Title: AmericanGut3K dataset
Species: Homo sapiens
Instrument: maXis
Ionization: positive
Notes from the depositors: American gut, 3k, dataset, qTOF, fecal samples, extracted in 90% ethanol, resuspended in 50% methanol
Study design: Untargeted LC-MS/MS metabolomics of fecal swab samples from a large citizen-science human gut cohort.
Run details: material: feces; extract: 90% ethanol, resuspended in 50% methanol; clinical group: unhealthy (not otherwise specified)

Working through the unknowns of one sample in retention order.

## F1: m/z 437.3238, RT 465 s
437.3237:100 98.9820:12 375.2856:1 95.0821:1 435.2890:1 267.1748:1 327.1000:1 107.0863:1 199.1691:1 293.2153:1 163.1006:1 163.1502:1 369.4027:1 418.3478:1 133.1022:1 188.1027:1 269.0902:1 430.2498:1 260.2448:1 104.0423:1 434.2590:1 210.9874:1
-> Ion formula probably C24H46NaO5+. This ion alone may not settle the call.

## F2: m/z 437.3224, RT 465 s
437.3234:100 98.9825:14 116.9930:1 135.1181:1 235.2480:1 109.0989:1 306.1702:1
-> Ion formula probably C24H46NaO5+. This ion alone may not settle the call.

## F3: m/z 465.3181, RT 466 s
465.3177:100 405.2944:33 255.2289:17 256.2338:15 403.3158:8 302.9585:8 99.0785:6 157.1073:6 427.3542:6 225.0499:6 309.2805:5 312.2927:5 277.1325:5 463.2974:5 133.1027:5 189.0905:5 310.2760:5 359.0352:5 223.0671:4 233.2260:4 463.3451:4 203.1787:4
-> Ion formula probably C27H45O6+. This scan alone may not settle the call.

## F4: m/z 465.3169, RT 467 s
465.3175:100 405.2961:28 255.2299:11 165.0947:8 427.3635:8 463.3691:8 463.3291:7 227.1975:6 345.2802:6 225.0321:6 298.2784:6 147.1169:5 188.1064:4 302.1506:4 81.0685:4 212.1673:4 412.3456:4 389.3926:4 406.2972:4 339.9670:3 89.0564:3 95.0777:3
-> Ion formula probably C25H46NaO6+. This scan alone may not settle the call.

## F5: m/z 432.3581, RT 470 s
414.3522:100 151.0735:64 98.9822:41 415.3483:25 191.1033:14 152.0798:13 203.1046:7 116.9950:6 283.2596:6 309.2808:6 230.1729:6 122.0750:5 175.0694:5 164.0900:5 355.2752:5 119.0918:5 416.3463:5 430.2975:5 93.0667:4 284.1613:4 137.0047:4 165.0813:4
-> Ion formula probably C26H46N3O2+. This scan alone may not settle the call.

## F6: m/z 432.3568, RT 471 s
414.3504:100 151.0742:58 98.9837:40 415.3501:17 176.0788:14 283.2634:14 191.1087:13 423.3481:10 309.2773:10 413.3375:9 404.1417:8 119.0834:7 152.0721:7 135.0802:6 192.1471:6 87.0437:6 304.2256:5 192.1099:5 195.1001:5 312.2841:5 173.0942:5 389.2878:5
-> Ion formula probably C26H46N3O2+. This scan alone may not settle the call.

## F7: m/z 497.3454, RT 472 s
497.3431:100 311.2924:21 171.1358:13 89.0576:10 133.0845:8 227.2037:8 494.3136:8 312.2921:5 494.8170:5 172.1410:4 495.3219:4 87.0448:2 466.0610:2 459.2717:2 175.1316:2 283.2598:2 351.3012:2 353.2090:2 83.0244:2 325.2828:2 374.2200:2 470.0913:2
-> Ion formula probably C28H49O7+. This scan alone may not settle the call.

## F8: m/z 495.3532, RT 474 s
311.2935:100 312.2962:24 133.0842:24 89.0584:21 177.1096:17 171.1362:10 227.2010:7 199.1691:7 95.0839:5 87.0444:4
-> Ion formula probably C24H52N2O6P+. This scan alone may not settle the call. Estimated probability 0.77.
Peak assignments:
  87.0444 C4H7O2+
  199.1691 C12H23O2+
  227.2010 C14H27O2+
  311.2935 C20H39O2+
